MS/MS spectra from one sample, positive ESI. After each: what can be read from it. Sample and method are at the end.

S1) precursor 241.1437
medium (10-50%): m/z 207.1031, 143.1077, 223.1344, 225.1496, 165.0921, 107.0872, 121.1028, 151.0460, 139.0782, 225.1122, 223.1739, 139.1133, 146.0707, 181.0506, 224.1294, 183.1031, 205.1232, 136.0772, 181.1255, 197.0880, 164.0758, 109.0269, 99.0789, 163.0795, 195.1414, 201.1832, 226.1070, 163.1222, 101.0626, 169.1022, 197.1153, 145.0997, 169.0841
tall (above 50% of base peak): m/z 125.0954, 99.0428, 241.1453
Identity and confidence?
Best ion formula, uncertain: C13H21O4+. This scan alone may not settle the call. tR 3.1 min.

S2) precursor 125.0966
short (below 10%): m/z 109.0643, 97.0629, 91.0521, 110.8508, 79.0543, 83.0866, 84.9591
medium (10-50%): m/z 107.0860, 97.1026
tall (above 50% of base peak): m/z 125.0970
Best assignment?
Ion formula C8H13O+; adduct and structure open. This scan alone may not settle the call. tR 3.1 min.

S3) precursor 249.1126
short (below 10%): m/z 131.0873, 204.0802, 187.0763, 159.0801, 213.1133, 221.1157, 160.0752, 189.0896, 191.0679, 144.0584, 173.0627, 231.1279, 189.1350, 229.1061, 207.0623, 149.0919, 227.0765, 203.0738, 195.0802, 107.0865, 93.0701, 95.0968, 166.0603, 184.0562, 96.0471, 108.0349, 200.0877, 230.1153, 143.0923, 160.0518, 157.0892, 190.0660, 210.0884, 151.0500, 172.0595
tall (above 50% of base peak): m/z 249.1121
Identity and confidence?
Best ion formula, uncertain: C14H17O4+. tR 3.0 min.

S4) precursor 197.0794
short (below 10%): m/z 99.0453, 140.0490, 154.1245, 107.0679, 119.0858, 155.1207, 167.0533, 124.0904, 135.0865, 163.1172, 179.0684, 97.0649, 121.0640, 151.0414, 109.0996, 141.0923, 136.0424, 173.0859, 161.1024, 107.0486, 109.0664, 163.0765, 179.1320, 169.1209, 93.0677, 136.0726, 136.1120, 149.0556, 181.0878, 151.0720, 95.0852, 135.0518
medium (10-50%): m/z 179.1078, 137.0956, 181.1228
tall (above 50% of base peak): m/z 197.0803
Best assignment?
Precursor loses H2O to 179.0684, HCl to 161.1024. By mass alone: 119.0858 C9H11+, 95.0852 C7H11+. tR 3.0 min.

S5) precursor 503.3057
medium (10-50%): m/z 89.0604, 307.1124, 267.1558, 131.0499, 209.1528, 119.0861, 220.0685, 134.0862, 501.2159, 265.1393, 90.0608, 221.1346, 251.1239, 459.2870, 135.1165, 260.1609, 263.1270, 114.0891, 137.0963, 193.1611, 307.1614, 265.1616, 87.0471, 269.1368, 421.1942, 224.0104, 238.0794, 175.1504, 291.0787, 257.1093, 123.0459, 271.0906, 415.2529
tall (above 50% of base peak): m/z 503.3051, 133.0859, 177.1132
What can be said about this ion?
[M+H]+ of C22H46O12, probably undecaethylene glycol, OCCOCCOCCOCCOCCOCCOCCOCCOCCOCCOCCO. tR 3.1 min.

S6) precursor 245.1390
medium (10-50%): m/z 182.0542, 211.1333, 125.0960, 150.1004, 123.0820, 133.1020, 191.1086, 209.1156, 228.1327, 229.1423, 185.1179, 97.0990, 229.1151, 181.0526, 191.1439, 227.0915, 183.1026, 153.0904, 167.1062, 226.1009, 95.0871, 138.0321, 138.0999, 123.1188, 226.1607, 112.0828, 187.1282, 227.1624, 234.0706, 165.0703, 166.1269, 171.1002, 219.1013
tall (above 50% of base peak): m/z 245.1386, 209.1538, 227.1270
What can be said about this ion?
Best ion formula, uncertain: C12H21O5+. This scan alone may not settle the call. Much of the strong signal is not assigned to this ion. tR 3.0 min.

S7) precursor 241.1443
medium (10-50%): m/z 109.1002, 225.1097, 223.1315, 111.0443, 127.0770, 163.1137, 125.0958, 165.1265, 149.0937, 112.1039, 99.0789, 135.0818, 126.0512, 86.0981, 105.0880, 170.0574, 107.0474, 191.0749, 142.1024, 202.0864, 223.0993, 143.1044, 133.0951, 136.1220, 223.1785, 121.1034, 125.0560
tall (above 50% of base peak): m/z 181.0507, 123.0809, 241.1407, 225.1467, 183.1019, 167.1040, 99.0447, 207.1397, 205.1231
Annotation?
Precursor loses 2 H2O to 205.1231. By mass alone: 123.0809 C8H11O+, 99.0447 C5H7O2+. tR 3.1 min.

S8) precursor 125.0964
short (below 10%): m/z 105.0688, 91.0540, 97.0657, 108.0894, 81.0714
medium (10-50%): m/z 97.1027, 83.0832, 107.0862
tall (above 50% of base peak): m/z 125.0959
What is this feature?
Ion formula C8H13O+; adduct and structure open. This scan alone may not settle the call. tR 3.1 min.

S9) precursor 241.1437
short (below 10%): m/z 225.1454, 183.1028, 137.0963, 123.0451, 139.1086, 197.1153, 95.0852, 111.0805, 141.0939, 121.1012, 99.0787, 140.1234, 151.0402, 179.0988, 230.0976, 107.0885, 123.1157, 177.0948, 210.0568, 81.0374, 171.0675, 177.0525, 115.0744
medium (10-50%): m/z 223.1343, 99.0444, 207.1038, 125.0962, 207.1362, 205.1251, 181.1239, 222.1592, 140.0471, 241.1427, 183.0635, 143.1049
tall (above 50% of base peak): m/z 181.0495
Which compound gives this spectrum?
Ion formula C13H21O4+; adduct and structure open. This scan alone may not settle the call. tR 3.0 min.

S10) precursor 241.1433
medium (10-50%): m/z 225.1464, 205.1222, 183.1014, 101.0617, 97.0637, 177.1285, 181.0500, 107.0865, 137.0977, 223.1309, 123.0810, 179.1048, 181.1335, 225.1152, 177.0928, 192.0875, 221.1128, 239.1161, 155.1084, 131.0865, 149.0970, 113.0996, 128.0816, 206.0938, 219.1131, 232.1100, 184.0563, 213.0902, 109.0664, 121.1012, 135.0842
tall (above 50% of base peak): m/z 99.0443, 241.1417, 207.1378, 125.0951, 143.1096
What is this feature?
Best ion formula, uncertain: C13H21O4+. This scan alone may not settle the call. tR 3.1 min.

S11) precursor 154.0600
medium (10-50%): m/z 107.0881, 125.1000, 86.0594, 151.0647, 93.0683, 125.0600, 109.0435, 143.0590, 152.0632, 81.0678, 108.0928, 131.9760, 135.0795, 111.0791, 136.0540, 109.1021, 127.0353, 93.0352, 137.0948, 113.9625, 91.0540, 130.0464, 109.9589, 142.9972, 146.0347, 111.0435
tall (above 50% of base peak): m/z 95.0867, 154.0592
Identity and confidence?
By mass alone: 86.0594 C4H8NO+. tR 3.1 min.

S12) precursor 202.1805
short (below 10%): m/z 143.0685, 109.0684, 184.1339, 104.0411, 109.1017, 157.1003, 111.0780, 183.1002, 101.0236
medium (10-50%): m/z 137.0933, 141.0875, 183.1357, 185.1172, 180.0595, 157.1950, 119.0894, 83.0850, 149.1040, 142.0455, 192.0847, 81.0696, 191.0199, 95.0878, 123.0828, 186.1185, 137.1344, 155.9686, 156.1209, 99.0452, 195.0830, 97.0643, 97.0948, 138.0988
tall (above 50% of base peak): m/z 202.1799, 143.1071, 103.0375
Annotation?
Best ion formula, uncertain: C11H24NO2+. Much of the strong signal is not assigned to this ion. tR 3.0 min.

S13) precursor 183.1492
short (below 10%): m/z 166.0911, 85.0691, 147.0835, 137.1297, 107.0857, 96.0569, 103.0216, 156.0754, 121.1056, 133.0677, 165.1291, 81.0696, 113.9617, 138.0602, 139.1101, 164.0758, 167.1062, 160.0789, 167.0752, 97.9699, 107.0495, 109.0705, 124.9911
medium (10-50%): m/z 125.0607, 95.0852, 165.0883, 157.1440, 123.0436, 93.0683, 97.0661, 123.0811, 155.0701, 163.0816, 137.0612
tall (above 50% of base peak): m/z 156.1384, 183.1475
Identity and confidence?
Precursor loses HCN to 156.1384. By mass alone: 123.0811 C8H11O+, 107.0857 C8H11+, 95.0852 C7H11+, 81.0696 C6H9+. tR 3.1 min.

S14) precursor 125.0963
short (below 10%): m/z 91.0502
medium (10-50%): m/z 97.1009 [C7H13+ loss of CO], 107.0853 [C8H11+ loss of H2O], 84.9581, 82.0733, 83.0868, 97.0669
tall (above 50% of base peak): m/z 125.0963 [C8H13O+ (precursor)]
What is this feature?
Ion C8H13O+, likely [M+H]+ of C8H12O; structure open. This scan alone may not settle the call. (p = 0.76). tR 3.1 min.
Structure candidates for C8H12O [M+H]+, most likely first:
2E,7-Octadienal, C=CCCCC=CC=O (7%)
2-prop-1-en-2-ylpent-4-enal, C=CCC(C=O)C(=C)C (4%)
6,6-dimethylbicyclo[3.1.0]hexan-3-one, CC1(C)C2CC(=O)CC21 (4%)
3-methyl-4-methylidenehex-5-en-2-one, C=CC(=C)C(C)C(C)=O (3%)
none of these (82%)

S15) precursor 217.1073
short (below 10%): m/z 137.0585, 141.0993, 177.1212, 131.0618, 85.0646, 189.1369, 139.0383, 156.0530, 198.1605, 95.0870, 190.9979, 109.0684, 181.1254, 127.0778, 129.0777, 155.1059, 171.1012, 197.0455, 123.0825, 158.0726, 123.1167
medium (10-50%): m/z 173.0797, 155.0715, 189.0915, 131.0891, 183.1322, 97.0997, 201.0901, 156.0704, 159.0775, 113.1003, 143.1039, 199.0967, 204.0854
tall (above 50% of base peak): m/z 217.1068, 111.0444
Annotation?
Best ion formula, uncertain: C10H17O5+. tR 3.0 min.

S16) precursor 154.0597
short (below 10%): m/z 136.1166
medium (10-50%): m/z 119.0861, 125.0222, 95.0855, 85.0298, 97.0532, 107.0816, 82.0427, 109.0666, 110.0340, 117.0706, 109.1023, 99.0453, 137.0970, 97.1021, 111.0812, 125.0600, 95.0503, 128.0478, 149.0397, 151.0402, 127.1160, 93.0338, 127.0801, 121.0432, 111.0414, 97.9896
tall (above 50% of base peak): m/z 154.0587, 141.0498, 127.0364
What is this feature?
By mass alone: 110.0340 C4H4N3O+. tR 3.1 min.

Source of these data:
Listed for the study as a whole: Homo sapiens, environmental samples
Mass spectrometer: maXis
Preparation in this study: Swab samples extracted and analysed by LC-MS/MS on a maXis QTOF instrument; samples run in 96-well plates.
Material: house wall surface
Dataset: Amazon skin and environmental samples
